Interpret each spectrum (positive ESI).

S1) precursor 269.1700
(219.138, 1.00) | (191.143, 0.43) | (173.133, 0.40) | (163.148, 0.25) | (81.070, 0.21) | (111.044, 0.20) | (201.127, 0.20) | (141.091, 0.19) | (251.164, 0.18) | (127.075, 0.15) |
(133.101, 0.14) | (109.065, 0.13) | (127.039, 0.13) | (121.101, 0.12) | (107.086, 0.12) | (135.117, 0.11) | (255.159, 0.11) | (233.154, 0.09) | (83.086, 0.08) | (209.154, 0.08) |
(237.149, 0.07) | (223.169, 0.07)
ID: Small ions: 163.148 C12H19+, 135.117 C10H15+, 133.101 C10H13+, 121.101 C9H13+, 109.065 C7H9O+, 107.086 C8H11+, 83.086 C6H11+, 81.070 C6H9+. Eluted at 571 s.

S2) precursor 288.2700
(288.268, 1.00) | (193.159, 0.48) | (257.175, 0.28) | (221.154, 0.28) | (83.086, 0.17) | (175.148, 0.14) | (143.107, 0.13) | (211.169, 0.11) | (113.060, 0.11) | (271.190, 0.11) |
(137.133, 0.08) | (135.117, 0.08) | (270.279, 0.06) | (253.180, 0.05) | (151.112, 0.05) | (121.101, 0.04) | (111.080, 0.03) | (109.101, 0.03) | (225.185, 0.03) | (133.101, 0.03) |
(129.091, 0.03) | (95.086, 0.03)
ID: Small ions: 137.133 C10H17+, 135.117 C10H15+, 133.101 C10H13+, 121.101 C9H13+, 109.101 C8H13+, 95.086 C7H11+, 83.086 C6H11+. Eluted at 576 s.

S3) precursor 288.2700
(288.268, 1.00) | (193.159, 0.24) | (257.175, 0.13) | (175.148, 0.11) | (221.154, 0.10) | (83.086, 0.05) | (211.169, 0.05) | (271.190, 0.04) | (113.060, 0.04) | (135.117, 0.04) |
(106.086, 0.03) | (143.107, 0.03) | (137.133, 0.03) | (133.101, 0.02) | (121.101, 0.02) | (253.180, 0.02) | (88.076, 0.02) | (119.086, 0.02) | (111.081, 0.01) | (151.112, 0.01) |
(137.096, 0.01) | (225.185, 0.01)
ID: Small ions: 137.133 C10H17+, 135.117 C10H15+, 133.101 C10H13+, 121.101 C9H13+, 119.086 C9H11+, 88.076 C4H10NO+, 83.086 C6H11+. Eluted at 582 s.

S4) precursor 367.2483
(121.101, 1.00) C9H13+ | (123.080, 0.81) C8H11O+ | (317.211, 0.52) C20H29O3+ (CH6O2 lost) | (299.200, 0.49) C20H27O2+ (CH8O3 lost) | (113.060, 0.36) C6H9O2+ | (151.112, 0.35) C10H15O+ | (275.200, 0.29) C18H27O2+ (C3H8O3 lost) | (161.133, 0.28) C12H17+ | (219.138, 0.26) C14H19O2+ (C7H16O3 lost) | (207.138, 0.25) C13H19O2+ (C8H16O3 lost) |
(147.117, 0.24) C11H15+ | (307.226, 0.23) C19H31O3+ (C2H4O2 lost) | (179.143, 0.23) C12H19O+ (C9H16O4 lost) | (137.133, 0.22) C10H17+ | (257.190, 0.21) C18H25O+ (C3H10O4 lost) | (271.206, 0.20) C19H27O+ (C2H8O4 lost) | (165.127, 0.20) C11H17O+ | (191.143, 0.19) C13H19O+ (C8H16O4 lost) | (289.216, 0.19) C19H29O2+ (C2H6O3 lost) | (123.117, 0.18) C9H15+ |
(119.086, 0.17) C9H11+ | (335.222, 0.16) C20H31O4+ (CH4O lost)
ID: Likely formula C21H34O5 ([M+H]+, ion C21H35O5+). Confidence 0.79. Eluted at 591 s.

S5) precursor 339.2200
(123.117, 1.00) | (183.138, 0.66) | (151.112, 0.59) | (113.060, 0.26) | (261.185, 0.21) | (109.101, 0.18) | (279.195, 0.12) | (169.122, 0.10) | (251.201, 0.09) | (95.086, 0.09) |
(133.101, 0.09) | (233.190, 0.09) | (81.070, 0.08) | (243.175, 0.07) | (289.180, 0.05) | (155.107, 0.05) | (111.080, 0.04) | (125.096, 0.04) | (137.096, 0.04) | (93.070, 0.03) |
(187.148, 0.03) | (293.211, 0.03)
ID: Formula candidates: C16H35O5S+ (score 0.08, explains 83%). Small ions: 151.112 C10H15O+, 133.101 C10H13+, 123.117 C9H15+, 113.060 C6H9O2+, 109.101 C8H13+, 95.086 C7H11+, 81.070 C6H9+. Eluted at 595 s.

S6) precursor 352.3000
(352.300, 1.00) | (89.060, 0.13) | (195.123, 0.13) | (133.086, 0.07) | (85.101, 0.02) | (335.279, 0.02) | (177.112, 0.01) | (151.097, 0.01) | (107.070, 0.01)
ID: Tentative composition C25H38N+. Possibly formed in the source. Eluted at 619 s.

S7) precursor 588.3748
(447.275, 1.00) | (479.301, 0.69) C27H43O7+ (C3H11NO3 lost) | (419.280, 0.40) | (219.138, 0.40) C14H19O2+ | (369.243, 0.34) | (429.264, 0.30) | (319.191, 0.30) C19H27O4+ | (387.254, 0.28) | (259.169, 0.27) C17H23O2+ | (291.196, 0.23) C18H27O3+ |
(511.327, 0.22) C28H47O8+ (C2H7NO2 lost) | (539.322, 0.20) C29H47O9+ (CH7NO lost) | (401.269, 0.19) | (191.143, 0.19) C13H19O+ | (415.248, 0.18) | (341.248, 0.17) | (397.238, 0.17) | (151.112, 0.16) C10H15O+ | (113.060, 0.16) C6H9O2+ | (351.224, 0.15) |
(241.159, 0.13) C17H21O+ | (279.159, 0.13) C16H23O4+
ID: Tentative composition C30H54NO10+. Confidence 0.75. Eluted at 624 s.

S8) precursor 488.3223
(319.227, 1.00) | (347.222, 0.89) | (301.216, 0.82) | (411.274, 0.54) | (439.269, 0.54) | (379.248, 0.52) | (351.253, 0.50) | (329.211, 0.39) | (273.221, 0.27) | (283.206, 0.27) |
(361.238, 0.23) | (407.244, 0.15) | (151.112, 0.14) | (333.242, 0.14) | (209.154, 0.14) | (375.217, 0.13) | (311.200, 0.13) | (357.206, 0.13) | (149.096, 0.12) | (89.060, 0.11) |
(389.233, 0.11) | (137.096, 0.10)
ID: Likely formula C25H42O8 ([M+NH4]+, ion C25H46NO8+). Some main peaks are unassigned, so the spectrum may be mixed. Eluted at 625 s.

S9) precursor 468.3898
(89.060, 1.00) | (133.086, 0.66) | (85.101, 0.30) C6H13+ | (451.363, 0.29) C24H51O7+ (NH3 lost) | (283.175, 0.25) C12H27O7+ (C12H27N lost) | (177.112, 0.23) | (97.101, 0.06) C7H13+ | (111.117, 0.05) C8H15+ | (99.117, 0.05) C7H15+ | (257.248, 0.04) C16H33O2+ |
(447.347, 0.04) | (450.415, 0.04) | (239.149, 0.04) | (195.123, 0.03) | (301.274, 0.03) | (83.086, 0.03) | (87.044, 0.03) | (117.091, 0.03) | (113.133, 0.03) | (221.139, 0.02)
ID: Likely formula C24H50O7 ([M+NH4]+, ion C24H54NO7+). Confidence 0.82. Eluted at 638 s.
Possible structures for C24H50O7 [M+NH4]+ (probability): Hexaethylene glycol monododecyl ether, CCCCCCCCCCCCOCCOCCOCCOCCOCCOCCO 0.38 | CCCCCCCCCCC(C)OCCOCCOCCOCCOCCOCCO (in silico) 0.05 | none of these 0.57

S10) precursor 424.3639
(89.060, 1.00) | (133.086, 0.75) | (239.149, 0.46) C10H23O6+ (C12H27N lost) | (407.337, 0.35) C22H47O6+ (NH3 lost) | (85.101, 0.34) C6H13+ | (335.222, 0.19) | (177.112, 0.15) | (406.348, 0.15) | (375.253, 0.14) | (393.264, 0.11) |
(347.259, 0.10) | (83.049, 0.08) C5H7O+ | (233.154, 0.07) | (97.101, 0.06) C7H13+ | (357.243, 0.06) | (123.080, 0.06) C8H11O+ | (95.086, 0.05) C7H11+ | (99.117, 0.05) C7H15+ | (151.097, 0.05) C6H15O4+ | (83.086, 0.05) C6H11+ |
(207.175, 0.05) C14H23O+ | (191.107, 0.04)
ID: Likely Laureth-5, CCCCCCCCCCCCOCCOCCOCCOCCOCCO or a close isomer (C22H46O6, [M+NH4]+). Confidence 0.78. Eluted at 641 s.
Possible structures for C22H46O6 [M+NH4]+ (probability): Laureth-5, CCCCCCCCCCCCOCCOCCOCCOCCOCCO 0.78 | none of these 0.22

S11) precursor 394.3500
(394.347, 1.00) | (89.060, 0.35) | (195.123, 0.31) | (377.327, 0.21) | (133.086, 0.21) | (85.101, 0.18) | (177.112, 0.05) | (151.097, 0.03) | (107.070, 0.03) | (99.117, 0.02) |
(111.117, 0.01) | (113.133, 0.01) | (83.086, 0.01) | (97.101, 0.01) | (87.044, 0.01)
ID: Small ions: 133.086 C6H13O3+, 107.070 C4H11O3+, 89.060 C4H9O2+, 85.101 C6H13+. Eluted at 650 s.

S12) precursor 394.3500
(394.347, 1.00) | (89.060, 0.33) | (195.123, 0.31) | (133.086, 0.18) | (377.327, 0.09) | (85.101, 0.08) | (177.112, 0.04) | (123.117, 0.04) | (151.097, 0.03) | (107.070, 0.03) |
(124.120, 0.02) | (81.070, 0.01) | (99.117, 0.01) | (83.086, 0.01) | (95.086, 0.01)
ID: Small ions: 133.086 C6H13O3+, 123.117 C9H15+, 107.070 C4H11O3+, 89.060 C4H9O2+, 85.101 C6H13+. Eluted at 657 s.

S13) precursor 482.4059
(89.060, 1.00) | (133.086, 0.65) | (283.175, 0.42) C12H27O7+ (C13H29N lost) | (177.112, 0.20) | (85.101, 0.13) C6H13+ | (465.379, 0.09) C25H53O7+ (NH3 lost) | (239.149, 0.04) C10H23O6+ | (227.201, 0.04) C14H27O2+ | (195.123, 0.03) | (87.044, 0.02) |
(447.347, 0.02) | (117.091, 0.02)
ID: Likely formula C25H52O7 ([M+NH4]+, ion C25H56NO7+). Confidence 0.87. Eluted at 662 s.
Possible structures for C25H52O7 [M+NH4]+ (probability): CCCCCCCCCCCCCOCCOCCOCCOCCOCCOCCO 0.27 | CCCCCCCCCCCC(C)OCCOCCOCCOCCOCCOCCO (in silico) 0.08 | none of these 0.65

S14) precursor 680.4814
(495.267, 1.00) C30H40O4P+ (C12H27N lost) | (551.329, 0.57) C34H48O4P+ (C8H19N lost) | (607.392, 0.54) C38H56O4P+ (C4H11N lost) | (439.204, 0.54) C26H32O4P+ | (663.455, 0.31) C42H64O4P+ (NH3 lost) | (383.141, 0.28) C22H24O4P+ | (327.079, 0.13) C18H16O4P+
ID: [M+NH4]+ of C42H63O4P, probably Tris(2,4-di-tert-butylphenyl)phosphate, CC(C)(C)c1ccc(OP(=O)(Oc2ccc(C(C)(C)C)cc2C(C)(C)C)Oc2ccc(C(C)(C)C)cc2C(C)(C)C)c(C(C)(C)C)c1. Class: Organic phosphoric acids and derivatives. Confidence 0.76. Eluted at 662 s.
Possible structures for C42H63O4P [M+NH4]+ (probability): Tris(2,4-di-tert-butylphenyl)phosphate, CC(C)(C)c1ccc(OP(=O)(Oc2ccc(C(C)(C)C)cc2C(C)(C)C)Oc2ccc(C(C)(C)C)cc2C(C)(C)C)c(C(C)(C)C)c1 0.76 | none of these 0.24

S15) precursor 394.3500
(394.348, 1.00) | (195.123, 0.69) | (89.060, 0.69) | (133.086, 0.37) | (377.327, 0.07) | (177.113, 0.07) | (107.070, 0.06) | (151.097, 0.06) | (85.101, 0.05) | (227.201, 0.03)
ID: Small ions: 133.086 C6H13O3+, 107.070 C4H11O3+, 89.060 C4H9O2+, 85.101 C6H13+. Eluted at 663 s.

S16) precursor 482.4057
(89.060, 1.00) | (227.201, 0.67) C14H27O2+ | (133.086, 0.47) | (447.348, 0.34) | (465.360, 0.32) | (214.180, 0.27) C12H24NO2+ | (177.112, 0.25) | (95.086, 0.24) C7H11+ | (283.176, 0.23) C12H27O7+ (C13H29N lost) | (182.155, 0.21) C11H20NO+ |
(97.101, 0.20) C7H13+ | (210.199, 0.19) | (85.101, 0.17) C6H13+ | (450.358, 0.10) | (137.096, 0.09) C9H13O+ | (81.070, 0.09) C6H9+ | (107.086, 0.09) C8H11+ | (237.149, 0.09) C14H21O3+ | (121.102, 0.08) C9H13+ | (151.112, 0.08) C10H15O+ |
(135.117, 0.07) C10H15+ | (209.190, 0.07) C14H25O+
ID: The ion is C25H56NO7+. This scan alone may not settle the call. Confidence 0.98. Eluted at 668 s.

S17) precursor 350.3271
(89.060, 1.00) | (151.096, 0.78) C6H15O4+ (C13H29N lost) | (332.235, 0.37) | (300.277, 0.30) | (133.086, 0.25) | (309.225, 0.18) | (109.101, 0.17) C8H13+ | (81.070, 0.09) C6H9+ | (95.086, 0.08) C7H11+ | (123.117, 0.08) C9H15+ |
(107.086, 0.08) C8H11+ | (121.101, 0.07) C9H13+ | (333.300, 0.07) C19H41O4+ (NH3 lost) | (135.117, 0.07) C10H15+ | (85.101, 0.07) C6H13+ | (149.133, 0.06) C11H17+ | (161.133, 0.06) C12H17+ (C7H27NO4 lost) | (175.148, 0.05) C13H19+ (C6H25NO4 lost) | (330.403, 0.05) | (332.298, 0.05) |
(96.089, 0.05) | (147.117, 0.05) C11H15+
ID: [M+NH4]+ of C19H40O4; a weak lead is 2-[2-(2-tridecoxyethoxy)ethoxy]ethanol, CCCCCCCCCCCCCOCCOCCOCCO or something close to it. Confidence 0.54. Eluted at 669 s.
Possible structures for C19H40O4 [M+NH4]+ (probability): 2-[2-(2-tridecoxyethoxy)ethoxy]ethanol, CCCCCCCCCCCCCOCCOCCOCCO 0.54 | none of these 0.46

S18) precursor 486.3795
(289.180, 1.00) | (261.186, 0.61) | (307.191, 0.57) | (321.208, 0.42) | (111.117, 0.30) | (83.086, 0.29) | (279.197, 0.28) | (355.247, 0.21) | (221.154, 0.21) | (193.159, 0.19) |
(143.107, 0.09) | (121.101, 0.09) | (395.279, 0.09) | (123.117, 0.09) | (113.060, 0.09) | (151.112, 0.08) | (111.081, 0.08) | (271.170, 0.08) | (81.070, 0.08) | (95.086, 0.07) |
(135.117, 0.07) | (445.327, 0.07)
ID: The ion is C27H52NO6+. This scan alone may not settle the call. Some main peaks are unassigned, so the spectrum may be mixed. Eluted at 672 s.

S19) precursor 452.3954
(89.060, 1.00) | (133.086, 0.70) | (239.149, 0.65) C10H23O6+ | (85.101, 0.12) C6H13+ | (177.113, 0.09) | (149.024, 0.09) | (435.367, 0.08) C24H51O6+ (NH3 lost) | (151.097, 0.06) C6H15O4+ | (83.086, 0.04) C6H11+ | (195.123, 0.03) |
(97.101, 0.03) | (447.347, 0.03)
ID: Likely CCCCCCCCCCCCCCOCCOCCOCCOCCOCCO or a close isomer (C24H50O6, [M+NH4]+). Class: Organooxygen compounds. Confidence 0.74. Eluted at 675 s.
Possible structures for C24H50O6 [M+NH4]+ (probability): CCCCCCCCCCCCCCOCCOCCOCCOCCOCCO 0.74 | none of these 0.26

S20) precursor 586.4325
(239.165, 1.00) C14H23O3+ | (221.154, 0.63) C14H21O2+ | (355.249, 0.63) C20H35O5+ | (193.159, 0.33) C13H21O+ | (537.381, 0.16) C31H53O7+ (CH7NO lost) | (175.149, 0.13) C13H19+ | (163.112, 0.13) C11H15O+ | (83.086, 0.13) C6H11+ | (113.060, 0.10) C6H9O2+ | (109.101, 0.09) C8H13+ |
(199.170, 0.09) C12H23O2+ | (135.117, 0.08) C10H15+ | (147.117, 0.08) C11H15+ | (133.102, 0.08) C10H13+ | (279.195, 0.07) C17H27O3+ | (203.143, 0.06) C14H19O+ | (261.186, 0.06) C17H25O2+ | (219.138, 0.06) C14H19O2+ | (455.302, 0.06) C25H43O7+ (C7H17NO lost) | (183.102, 0.04) |
(137.096, 0.04) | (307.190, 0.03)
ID: Tentative composition C32H60NO8+. Confidence 0.80. Eluted at 676 s.

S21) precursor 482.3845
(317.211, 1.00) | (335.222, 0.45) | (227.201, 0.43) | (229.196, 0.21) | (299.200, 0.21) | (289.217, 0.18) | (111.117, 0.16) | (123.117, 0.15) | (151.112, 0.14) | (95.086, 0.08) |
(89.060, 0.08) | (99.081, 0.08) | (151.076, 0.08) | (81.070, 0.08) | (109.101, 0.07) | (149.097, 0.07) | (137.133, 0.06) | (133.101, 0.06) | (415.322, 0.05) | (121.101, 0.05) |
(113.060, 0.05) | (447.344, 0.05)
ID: Tentative composition C28H52NO5+. Some main peaks are unassigned, so the spectrum may be mixed. Eluted at 678 s.

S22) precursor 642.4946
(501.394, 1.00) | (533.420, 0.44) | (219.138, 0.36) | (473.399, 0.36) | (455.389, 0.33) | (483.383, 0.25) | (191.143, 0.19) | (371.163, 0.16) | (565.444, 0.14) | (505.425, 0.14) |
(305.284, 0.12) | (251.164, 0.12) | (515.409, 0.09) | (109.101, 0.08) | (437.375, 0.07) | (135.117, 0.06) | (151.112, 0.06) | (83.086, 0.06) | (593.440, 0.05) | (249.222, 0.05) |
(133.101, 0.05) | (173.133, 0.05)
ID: Likely formula C36H64O8 ([M+NH4]+, ion C36H68NO8+). Some main peaks are unassigned, so the spectrum may be mixed. Eluted at 719 s.

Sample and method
Source given for the study: environmental samples
Acquired on: Q Exactive
Preparation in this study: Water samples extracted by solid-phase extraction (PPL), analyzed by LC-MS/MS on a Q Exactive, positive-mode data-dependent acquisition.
Extract: solid-phase extraction (PPL)
Material: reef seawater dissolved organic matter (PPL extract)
Setting: coral reef, Moorea
Project: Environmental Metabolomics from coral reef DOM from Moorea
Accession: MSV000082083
